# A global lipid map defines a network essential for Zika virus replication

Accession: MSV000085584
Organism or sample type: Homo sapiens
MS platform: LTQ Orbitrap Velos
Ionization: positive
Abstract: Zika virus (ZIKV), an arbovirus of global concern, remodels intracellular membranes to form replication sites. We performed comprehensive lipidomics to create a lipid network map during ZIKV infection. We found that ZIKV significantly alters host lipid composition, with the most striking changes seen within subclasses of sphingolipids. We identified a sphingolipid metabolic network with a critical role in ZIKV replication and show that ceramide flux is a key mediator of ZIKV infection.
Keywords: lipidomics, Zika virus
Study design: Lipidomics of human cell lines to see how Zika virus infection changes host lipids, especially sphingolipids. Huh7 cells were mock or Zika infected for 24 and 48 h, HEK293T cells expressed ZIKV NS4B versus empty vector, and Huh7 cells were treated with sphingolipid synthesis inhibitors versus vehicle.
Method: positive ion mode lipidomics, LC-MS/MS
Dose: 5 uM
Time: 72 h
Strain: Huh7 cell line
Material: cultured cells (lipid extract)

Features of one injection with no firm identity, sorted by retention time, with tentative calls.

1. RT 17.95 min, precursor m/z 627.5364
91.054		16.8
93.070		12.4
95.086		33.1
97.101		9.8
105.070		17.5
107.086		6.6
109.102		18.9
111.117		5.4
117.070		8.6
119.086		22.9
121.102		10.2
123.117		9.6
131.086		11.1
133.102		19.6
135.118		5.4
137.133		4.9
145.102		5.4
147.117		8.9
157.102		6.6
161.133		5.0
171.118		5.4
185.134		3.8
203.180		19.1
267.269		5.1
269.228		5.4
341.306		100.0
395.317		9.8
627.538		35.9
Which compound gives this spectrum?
Best ion formula, uncertain: C41H71O4+.
Assigned peaks: 627.538 C41H71O4+ (precursor); 395.317 C24H43O4+; 341.306 C21H41O3+; 269.228 C20H29+; 267.269 C18H35O+; 203.180 C15H23+; 171.118 C13H15+; 161.133 C12H17+; 157.102 C12H13+; 147.117 C11H15+; 145.102 C11H13+; 137.133 C10H17+; 135.118 C10H15+; 133.102 C10H13+; 131.086 C10H11+; 123.117 C9H15+; 121.102 C9H13+; 119.086 C9H11+; 117.070 C9H9+; 111.117 C8H15+; 109.102 C8H13+; 107.086 C8H11+; 105.070 C8H9+; 97.101 C7H13+; 95.086 C7H11+; 93.070 C7H9+; 91.054 C7H7+

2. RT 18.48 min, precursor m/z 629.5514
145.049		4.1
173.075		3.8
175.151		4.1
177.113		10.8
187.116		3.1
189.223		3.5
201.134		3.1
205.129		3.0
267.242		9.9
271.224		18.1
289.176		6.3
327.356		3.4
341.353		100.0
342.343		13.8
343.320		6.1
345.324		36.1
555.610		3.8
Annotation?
Best ion formula, uncertain: C41H73O4+. Some main peaks are unassigned, so the spectrum may be mixed.

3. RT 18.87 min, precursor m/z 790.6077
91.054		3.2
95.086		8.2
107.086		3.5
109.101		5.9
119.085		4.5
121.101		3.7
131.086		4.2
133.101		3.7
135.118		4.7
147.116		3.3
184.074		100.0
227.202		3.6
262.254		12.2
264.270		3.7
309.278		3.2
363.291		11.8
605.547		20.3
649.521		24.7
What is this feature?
Low-mass fragments fit 109.101 C8H13+, 95.086 C7H11+.

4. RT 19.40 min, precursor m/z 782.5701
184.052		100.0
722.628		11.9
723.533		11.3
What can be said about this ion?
Best ion formula, uncertain: C44H81NO8P+. Confidence 0.75.
Assigned peaks: 723.533 C42H76O7P+; 184.052 C12H8O2+•

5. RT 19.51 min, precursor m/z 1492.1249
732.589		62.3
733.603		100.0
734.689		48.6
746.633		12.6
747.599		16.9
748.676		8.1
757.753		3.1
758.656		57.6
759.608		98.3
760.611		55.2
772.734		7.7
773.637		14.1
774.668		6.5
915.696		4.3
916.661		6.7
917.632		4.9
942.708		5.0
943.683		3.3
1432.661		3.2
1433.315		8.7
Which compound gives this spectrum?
Best ion formula, uncertain: C82H161N2O16P2+. This ion alone may not settle the call. Some main peaks are unassigned, so the spectrum may be mixed.

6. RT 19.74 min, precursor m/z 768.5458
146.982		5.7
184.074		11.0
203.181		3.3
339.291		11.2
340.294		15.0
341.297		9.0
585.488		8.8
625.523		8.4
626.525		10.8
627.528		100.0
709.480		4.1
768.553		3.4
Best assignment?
Best ion formula, uncertain: C43H77NO8P+. What was isolated is the M+2 isotope of that ion. Confidence 0.89.

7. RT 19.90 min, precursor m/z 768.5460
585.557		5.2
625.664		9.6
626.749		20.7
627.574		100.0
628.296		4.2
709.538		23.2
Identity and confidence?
Ion formula C43H77NO8P+; adduct and structure open. What was isolated is the M+2 isotope of that ion. Confidence 0.91.

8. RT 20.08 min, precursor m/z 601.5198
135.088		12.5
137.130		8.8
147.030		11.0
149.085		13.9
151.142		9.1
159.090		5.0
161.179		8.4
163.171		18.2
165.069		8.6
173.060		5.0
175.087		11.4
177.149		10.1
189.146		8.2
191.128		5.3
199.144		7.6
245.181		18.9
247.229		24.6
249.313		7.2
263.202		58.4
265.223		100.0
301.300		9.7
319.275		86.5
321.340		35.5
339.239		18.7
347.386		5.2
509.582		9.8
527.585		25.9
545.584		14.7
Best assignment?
Best ion formula, uncertain: C39H69O4+. A better scan would help confirm this. Some main peaks are unassigned, so the spectrum may be mixed.

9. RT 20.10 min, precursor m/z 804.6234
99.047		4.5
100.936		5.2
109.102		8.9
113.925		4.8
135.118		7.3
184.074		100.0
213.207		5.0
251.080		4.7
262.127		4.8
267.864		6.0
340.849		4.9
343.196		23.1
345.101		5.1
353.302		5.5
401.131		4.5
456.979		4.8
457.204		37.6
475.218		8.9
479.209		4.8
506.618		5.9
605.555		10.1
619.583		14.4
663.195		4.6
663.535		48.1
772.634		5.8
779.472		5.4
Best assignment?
Low-mass fragments fit 135.118 C10H15+, 109.102 C8H13+.

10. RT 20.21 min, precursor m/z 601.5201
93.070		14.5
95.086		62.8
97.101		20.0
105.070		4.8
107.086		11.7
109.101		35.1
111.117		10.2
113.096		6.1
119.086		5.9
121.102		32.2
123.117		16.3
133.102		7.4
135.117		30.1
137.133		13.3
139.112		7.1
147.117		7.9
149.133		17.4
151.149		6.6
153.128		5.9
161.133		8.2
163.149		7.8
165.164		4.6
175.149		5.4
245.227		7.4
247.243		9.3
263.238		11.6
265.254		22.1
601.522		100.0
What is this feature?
Likely formula C39H70O5 ([M+H-H2O]+, ion C39H69O4+). Confidence 0.84.
Assigned peaks: 601.522 C39H69O4+ (precursor); 265.254 C18H33O+; 263.238 C18H31O+; 247.243 C18H31+; 245.227 C18H29+; 175.149 C13H19+; 165.164 C12H21+; 163.149 C12H19+; 161.133 C12H17+; 153.128 C10H17O+; 151.149 C11H19+; 149.133 C11H17+; 147.117 C11H15+; 139.112 C9H15O+; 137.133 C10H17+; 135.117 C10H15+; 133.102 C10H13+; 123.117 C9H15+; 121.102 C9H13+; 119.086 C9H11+; 113.096 C7H13O+; 111.117 C8H15+; 109.101 C8H13+; 107.086 C8H11+; 105.070 C8H9+; 97.101 C7H13+; 95.086 C7H11+; 93.070 C7H9+

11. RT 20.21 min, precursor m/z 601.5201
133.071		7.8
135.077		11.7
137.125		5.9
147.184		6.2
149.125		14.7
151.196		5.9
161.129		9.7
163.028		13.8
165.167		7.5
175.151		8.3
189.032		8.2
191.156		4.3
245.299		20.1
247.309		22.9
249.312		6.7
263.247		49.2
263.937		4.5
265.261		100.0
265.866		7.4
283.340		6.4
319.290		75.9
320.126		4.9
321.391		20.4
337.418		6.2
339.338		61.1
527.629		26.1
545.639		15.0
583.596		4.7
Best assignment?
Best ion formula, uncertain: C39H69O4+. Some main peaks are unassigned, so the spectrum may be mixed.

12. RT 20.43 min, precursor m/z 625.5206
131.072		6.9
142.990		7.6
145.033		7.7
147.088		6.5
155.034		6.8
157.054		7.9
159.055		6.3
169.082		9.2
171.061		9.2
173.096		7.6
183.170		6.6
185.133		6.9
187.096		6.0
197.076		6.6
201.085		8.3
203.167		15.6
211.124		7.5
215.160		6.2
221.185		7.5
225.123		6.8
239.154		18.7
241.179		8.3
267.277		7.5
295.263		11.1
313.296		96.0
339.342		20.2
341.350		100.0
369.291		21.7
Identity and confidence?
Ion formula C41H69O4+; adduct and structure open. A better scan would help confirm this. Some main peaks are unassigned, so the spectrum may be mixed.

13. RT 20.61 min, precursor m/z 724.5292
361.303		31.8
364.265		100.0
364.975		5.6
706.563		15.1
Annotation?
A weak lead: PE 36:3, C41H76NO8P, [M+H-H2O]+. A better scan would help confirm this. Confidence 0.67.
Assigned peaks: 364.265 C25H34NO+

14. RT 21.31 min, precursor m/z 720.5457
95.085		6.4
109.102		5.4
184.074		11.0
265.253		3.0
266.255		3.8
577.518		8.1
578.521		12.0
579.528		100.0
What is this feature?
Neutral losses: C2H8NO4P to 579.528. Low-mass fragments fit 109.102 C8H13+, 95.085 C7H11+.

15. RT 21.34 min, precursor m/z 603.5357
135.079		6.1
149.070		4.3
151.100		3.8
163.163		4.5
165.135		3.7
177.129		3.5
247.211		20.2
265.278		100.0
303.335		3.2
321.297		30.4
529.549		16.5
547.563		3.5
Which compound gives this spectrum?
Best ion formula, uncertain: C39H71O4+. Some main peaks are unassigned, so the spectrum may be mixed.
